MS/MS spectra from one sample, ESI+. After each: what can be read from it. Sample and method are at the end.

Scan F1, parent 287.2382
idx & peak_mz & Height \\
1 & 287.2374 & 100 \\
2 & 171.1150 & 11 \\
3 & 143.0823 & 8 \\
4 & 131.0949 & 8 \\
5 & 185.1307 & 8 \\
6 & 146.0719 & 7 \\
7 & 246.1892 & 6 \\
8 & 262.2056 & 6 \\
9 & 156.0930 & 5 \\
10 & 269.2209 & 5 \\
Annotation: Best ion formula, uncertain: C20H31O+. This scan alone may not settle the call. tR 10.0 min.

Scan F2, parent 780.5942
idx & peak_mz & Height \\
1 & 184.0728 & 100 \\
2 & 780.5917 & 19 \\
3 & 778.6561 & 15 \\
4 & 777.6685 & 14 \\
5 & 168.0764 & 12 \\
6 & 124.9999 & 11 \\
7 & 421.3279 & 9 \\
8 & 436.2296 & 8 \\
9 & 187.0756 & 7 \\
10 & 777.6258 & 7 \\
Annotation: Best ion formula, uncertain: C45H83NO7P+. tR 9.9 min.
Annotated peaks: 780.5917 precursor; 187.0756 C12H11O2+; 184.0728 C5H15NO4P+; 124.9999 C2H6O4P+

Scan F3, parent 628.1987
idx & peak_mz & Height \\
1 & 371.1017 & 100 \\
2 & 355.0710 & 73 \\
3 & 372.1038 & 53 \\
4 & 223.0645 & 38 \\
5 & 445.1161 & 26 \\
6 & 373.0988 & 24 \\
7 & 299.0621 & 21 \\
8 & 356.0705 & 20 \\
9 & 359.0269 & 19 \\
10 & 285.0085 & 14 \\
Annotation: Likely siloxane background ion. tR 10.2 min.

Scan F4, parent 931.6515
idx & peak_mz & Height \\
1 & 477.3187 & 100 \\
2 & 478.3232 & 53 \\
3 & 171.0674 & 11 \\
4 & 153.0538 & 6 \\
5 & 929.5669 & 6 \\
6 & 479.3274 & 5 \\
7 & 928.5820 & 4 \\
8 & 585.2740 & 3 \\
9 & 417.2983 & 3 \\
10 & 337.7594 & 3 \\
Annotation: Best ion formula, uncertain: C52H92NaO12+. tR 10.3 min.

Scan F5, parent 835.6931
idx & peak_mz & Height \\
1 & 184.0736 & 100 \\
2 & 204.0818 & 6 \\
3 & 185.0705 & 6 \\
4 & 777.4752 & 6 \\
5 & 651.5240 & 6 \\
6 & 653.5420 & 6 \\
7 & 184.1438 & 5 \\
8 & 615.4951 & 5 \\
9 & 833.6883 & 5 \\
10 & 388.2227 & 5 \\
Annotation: Best ion formula, uncertain: C46H96N2O8P+. tR 10.0 min.
Annotated peaks: 653.5420 C36H78O7P+; 204.0818 C15H10N+

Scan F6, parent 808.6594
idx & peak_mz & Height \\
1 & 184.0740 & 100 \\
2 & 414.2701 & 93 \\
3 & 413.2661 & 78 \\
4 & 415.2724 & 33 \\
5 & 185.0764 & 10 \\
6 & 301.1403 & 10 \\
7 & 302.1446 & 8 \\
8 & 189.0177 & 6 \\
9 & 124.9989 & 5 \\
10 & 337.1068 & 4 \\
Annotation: Best ion formula, uncertain: C44H92N2O8P+. Likely class: Glycerophospholipids. What was isolated is the M+1 isotope of that ion. tR 10.4 min.

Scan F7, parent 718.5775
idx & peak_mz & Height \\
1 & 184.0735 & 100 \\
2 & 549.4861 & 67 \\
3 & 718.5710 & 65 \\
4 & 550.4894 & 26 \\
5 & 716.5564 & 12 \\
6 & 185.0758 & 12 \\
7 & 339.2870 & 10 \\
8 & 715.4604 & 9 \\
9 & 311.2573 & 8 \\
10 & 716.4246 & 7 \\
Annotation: Probably PC O-32:1, C40H80NO7P, as [M+H]+. tR 10.1 min.
Annotated peaks: 718.5710 precursor; 549.4861 C35H65O4+; 339.2870 C21H39O3+; 311.2573 C19H35O3+; 184.0735 C5H15NO4P+

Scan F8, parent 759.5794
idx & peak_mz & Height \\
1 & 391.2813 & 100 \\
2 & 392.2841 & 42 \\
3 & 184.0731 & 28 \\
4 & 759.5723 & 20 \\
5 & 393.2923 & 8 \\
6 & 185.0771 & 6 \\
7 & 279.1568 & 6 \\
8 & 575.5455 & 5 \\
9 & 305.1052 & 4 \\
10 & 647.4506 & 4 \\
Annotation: Best ion formula, uncertain: C44H80NaO8+. tR 10.5 min.
Annotated peaks: 759.5723 precursor; 575.5455 C38H71O3+

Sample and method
Source: Cyanobacteria
MS platform: maXis
Study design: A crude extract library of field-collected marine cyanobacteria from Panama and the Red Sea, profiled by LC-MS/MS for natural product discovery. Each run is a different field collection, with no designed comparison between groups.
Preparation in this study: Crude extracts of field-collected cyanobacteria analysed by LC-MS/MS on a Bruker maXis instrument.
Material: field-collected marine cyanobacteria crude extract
Method: maXis LC-MS/MS
Data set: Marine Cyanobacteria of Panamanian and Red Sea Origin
Keywords: cyanobacteria
